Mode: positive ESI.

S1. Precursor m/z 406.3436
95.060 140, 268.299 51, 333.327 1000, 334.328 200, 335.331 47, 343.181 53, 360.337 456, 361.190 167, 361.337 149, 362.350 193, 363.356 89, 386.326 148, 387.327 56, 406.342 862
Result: Candidate ion formulas, none certain: C22H49NO3P+, score 0.13. Precursor loses CO2 to 362.350, CH2O2 to 360.337. Small ions: 95.060 C5H7N2+. Observed at 369 s.

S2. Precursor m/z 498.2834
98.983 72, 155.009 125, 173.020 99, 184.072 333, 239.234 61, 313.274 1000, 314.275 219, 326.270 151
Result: Likely the lipid LPS 16:0 (C22H44NO9P, [M+H]+). Observed at 383 s.
Assigned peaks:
  98.983: H4O4P+
  155.009: C3H8O5P+
  173.020: C3H10O6P+
  184.072: C5H15NO4P+
  239.234: C16H31O+
  313.274: C19H37O3+

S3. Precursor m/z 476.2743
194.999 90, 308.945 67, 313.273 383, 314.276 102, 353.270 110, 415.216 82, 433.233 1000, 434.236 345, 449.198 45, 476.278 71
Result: The ion is C21H44NNaO7P+. This ion alone may not settle the call. Observed at 388 s.

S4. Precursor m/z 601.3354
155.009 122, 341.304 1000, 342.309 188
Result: Likely the lipid LPI 18:0 (C27H53O12P, [M+H]+). Observed at 419 s.
Assigned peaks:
  155.009: C3H8O5P+
  341.304: C21H41O3+

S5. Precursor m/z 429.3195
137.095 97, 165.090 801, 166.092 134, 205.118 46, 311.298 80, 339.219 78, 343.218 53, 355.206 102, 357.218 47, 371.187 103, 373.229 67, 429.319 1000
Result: Best ion formula, uncertain: C24H45O6+. This scan alone may not settle the call. Observed at 443 s.
Assigned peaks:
  137.095: C9H13O+
  165.090: C10H13O2+
  429.319: C24H45O6+ (precursor)

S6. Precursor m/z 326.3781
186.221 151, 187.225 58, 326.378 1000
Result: Didecyl-dimethylammonium, CCCCCCCCCC[N+](C)(C)CCCCCCCCCC or a close isomer (C22H48N, [M]+). Observed at 453 s.
Possible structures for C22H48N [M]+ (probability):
  Didecyl-dimethylammonium, CCCCCCCCCC[N+](C)(C)CCCCCCCCCC 0.96
  something else 0.04
Assigned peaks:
  186.221: C12H28N+
  326.378: C22H48N+ (precursor)

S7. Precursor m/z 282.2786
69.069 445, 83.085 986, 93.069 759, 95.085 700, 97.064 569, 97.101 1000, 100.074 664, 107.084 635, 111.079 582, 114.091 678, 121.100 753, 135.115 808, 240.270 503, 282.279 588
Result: A weak lead: FA 18:1 amide, C18H35NO, [M+H]+. Observed at 479 s.
Assigned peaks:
  69.069: C5H9+
  83.085: C6H11+
  93.069: C7H9+
  95.085: C7H11+
  97.064: C6H9O+
  97.101: C7H13+
  107.084: C8H11+
  111.079: C7H11O+
  114.091: C6H12NO+
  121.100: C9H13+
  135.115: C10H15+
  282.279: C18H36NO+ (precursor)

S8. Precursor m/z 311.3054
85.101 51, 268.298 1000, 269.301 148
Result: The ion is C19H39N2O+. Observed at 483 s.
Assigned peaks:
  85.101: C6H13+
  268.298: C18H38N+ (loss of HNCO)

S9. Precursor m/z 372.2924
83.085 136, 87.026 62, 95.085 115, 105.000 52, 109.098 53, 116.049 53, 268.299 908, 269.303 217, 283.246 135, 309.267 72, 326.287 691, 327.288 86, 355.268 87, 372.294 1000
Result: Candidate ion formulas, none certain: C21H42NO2S+, score 0.90. If right, neutral C21H41NO2S, [M+H]+. Under C21H42NO2S+: fragment formulas: 326.287 C20H40NS+, 268.299 C18H38N+, 105.000 C3H5O2S+, 95.085 C7H11+, 87.026 C4H7S+, 83.085 C6H11+. Observed at 488 s.

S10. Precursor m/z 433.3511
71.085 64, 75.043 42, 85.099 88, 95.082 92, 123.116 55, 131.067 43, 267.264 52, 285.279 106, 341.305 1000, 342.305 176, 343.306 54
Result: C24H49O6+; most likely C24H48O6 as [M+H]+. No structure assigned. This scan alone may not settle the call. Observed at 496 s.
Possible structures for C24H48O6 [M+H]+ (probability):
  3-(2,3-Dihydroxypropoxy)-2-hydroxypropyl stearate, CCCCCCCCCCCCCCCCCC(=O)OCC(O)COCC(O)CO 0.38
  CCCCCCCCCCCCCCCCCC(=O)OC(CO)COCC(O)CO 0.05
  CC(C)CCCCCCCCCCCCCCC(=O)OCC(O)COCC(O)CO 0.04
  something else 0.53
Assigned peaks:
  71.085: C5H11+
  75.043: C3H7O2+
  123.116: C9H15+
  341.305: C21H41O3+ (loss of C3H8O3)

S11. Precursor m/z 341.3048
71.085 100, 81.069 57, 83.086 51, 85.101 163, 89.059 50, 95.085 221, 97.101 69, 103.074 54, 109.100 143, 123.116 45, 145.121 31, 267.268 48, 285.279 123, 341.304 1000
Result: Likely the lipid MG 18:0 (C21H42O4, [M+H-H2O]+). Observed at 519 s.
Assigned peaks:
  71.085: C5H11+
  81.069: C6H9+
  83.086: C6H11+
  85.101: C6H13+
  95.085: C7H11+
  97.101: C7H13+
  103.074: C5H11O2+
  109.100: C8H13+
  123.116: C9H15+
  145.121: C8H17O2+
  267.268: C18H35O+ (loss of C3H6O2)
  341.304: C21H41O3+ (precursor)

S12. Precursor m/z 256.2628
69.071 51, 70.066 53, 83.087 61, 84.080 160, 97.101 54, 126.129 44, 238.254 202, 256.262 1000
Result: The ion is C16H34NO+. This scan alone may not settle the call. Observed at 525 s.

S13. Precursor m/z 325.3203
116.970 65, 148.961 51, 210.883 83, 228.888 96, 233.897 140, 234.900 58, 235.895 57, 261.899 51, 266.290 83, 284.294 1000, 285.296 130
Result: Candidate ion formulas, none certain: C20H41N2O+, score 0.08. Observed at 563 s.

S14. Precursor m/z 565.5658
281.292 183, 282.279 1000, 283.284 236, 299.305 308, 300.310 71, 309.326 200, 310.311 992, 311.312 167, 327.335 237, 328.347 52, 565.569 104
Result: [M+H]+ of C36H72N2O2; probably N-[2-(hexadecanoylamino)ethyl]octadecanamide, CCCCCCCCCCCCCCCCCC(=O)NCCNC(=O)CCCCCCCCCCCCCCC or a near isomer. Class: Fatty Acyls. Observed at 567 s.
Possible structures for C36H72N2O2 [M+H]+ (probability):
  N-[2-(hexadecanoylamino)ethyl]octadecanamide, CCCCCCCCCCCCCCCCCC(=O)NCCNC(=O)CCCCCCCCCCCCCCC 0.73
  something else 0.27
Assigned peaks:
  281.292: C18H37N2+
  282.279: C18H36NO+
  299.305: C18H39N2O+
  309.326: C20H41N2+
  327.335: C20H43N2O+
  565.569: C36H73N2O2+ (precursor)

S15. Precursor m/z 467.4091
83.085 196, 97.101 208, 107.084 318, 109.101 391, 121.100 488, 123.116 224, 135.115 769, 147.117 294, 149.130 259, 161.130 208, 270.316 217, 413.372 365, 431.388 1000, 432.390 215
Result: Best ion formula, uncertain: C29H55O4+. Observed at 580 s.
Assigned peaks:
  83.085: C6H11+
  97.101: C7H13+
  107.084: C8H11+
  109.101: C8H13+
  121.100: C9H13+
  123.116: C9H15+
  135.115: C10H15+
  147.117: C11H15+
  431.388: C29H51O2+ (loss of 2 H2O)

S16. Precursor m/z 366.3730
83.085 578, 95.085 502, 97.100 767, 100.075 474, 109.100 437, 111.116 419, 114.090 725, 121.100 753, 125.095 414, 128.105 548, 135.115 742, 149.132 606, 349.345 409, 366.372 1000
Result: A weak lead: FA 24:1 amide, C24H47NO, [M+H]+. Observed at 589 s.
Assigned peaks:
  83.085: C6H11+
  95.085: C7H11+
  97.100: C7H13+
  100.075: C5H10NO+
  109.100: C8H13+
  111.116: C8H15+
  114.090: C6H12NO+
  121.100: C9H13+
  125.095: C8H13O+
  128.105: C7H14NO+
  135.115: C10H15+
  149.132: C11H17+
  349.345: C24H45O+ (loss of NH3)
  366.372: C24H48NO+ (precursor)

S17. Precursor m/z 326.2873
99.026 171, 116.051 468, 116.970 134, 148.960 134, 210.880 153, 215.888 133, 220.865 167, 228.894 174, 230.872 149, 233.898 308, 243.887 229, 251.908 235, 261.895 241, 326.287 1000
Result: Unassigned. Observed at 616 s.

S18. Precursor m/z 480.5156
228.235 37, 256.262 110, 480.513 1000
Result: Best ion formula, uncertain: C32H66NO+. Observed at 617 s.
Possible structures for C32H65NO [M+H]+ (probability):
  N-octadecyltetradecanamide, CCCCCCCCCCCCCCCCCCNC(=O)CCCCCCCCCCCCC 0.21
  N-hexadecylhexadecanamide, CCCCCCCCCCCCCCCCNC(=O)CCCCCCCCCCCCCCC 0.09
  something else 0.70
Assigned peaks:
  256.262: C16H34NO+
  480.513: C32H66NO+ (precursor)

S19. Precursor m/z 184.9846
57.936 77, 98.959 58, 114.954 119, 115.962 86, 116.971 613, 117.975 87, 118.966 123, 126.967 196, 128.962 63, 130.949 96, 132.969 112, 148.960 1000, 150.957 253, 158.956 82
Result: Reads as inorganic or metal-containing ion. Observed at 636 s.

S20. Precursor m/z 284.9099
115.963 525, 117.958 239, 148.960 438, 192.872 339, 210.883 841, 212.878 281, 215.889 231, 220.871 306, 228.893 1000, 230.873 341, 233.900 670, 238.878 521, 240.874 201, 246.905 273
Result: Reads as inorganic or metal-containing ion. Observed at 653 s.

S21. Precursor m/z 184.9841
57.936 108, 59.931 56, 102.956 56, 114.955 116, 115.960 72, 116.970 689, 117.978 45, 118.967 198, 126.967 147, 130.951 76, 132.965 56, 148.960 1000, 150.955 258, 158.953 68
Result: Reads as inorganic or metal-containing ion. Observed at 667 s.

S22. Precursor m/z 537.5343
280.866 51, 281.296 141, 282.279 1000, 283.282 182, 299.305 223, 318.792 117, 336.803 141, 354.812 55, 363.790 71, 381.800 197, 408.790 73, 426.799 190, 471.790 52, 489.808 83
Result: The ion is C34H69N2O2+. This scan alone may not settle the call. Observed at 681 s.

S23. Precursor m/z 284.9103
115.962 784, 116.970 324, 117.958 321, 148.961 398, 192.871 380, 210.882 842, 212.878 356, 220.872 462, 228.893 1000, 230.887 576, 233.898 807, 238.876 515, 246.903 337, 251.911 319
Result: Reads as inorganic or metal-containing ion. Observed at 684 s.

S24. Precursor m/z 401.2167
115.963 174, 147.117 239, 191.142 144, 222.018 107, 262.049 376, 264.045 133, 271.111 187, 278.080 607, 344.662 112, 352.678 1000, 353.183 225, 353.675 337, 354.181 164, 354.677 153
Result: Reads as metal adduct ion. Observed at 687 s.

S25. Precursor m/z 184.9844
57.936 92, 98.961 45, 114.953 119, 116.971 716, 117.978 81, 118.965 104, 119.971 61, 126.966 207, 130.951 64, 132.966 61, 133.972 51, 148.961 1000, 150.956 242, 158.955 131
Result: Reads as inorganic or metal-containing ion. Observed at 700 s.

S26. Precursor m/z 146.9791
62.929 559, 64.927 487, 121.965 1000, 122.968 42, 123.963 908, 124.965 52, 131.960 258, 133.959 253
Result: Reads as inorganic or metal-containing ion. Observed at 728 s.

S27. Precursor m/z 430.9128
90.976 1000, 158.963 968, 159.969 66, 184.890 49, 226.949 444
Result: Reads as inorganic or metal-containing ion. Observed at 729 s.

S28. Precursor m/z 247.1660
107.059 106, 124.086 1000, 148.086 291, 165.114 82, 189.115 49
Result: Best ion formula, uncertain: C12H19N6+. Observed at 730 s.
Assigned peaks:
  107.059: C6H7N2+
  124.086: C6H10N3+
  148.086: C8H10N3+ (loss of C4H9N3)

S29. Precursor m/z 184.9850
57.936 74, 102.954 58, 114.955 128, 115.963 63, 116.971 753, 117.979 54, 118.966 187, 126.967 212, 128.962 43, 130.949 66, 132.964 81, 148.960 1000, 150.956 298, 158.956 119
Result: Reads as inorganic or metal-containing ion. Observed at 732 s.

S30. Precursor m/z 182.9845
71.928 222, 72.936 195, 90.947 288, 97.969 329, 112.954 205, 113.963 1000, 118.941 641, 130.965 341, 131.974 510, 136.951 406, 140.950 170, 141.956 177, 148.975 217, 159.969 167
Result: Reads as inorganic or metal-containing ion. Observed at 746 s.

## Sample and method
Source: Mus musculus
MS platform: impact
Run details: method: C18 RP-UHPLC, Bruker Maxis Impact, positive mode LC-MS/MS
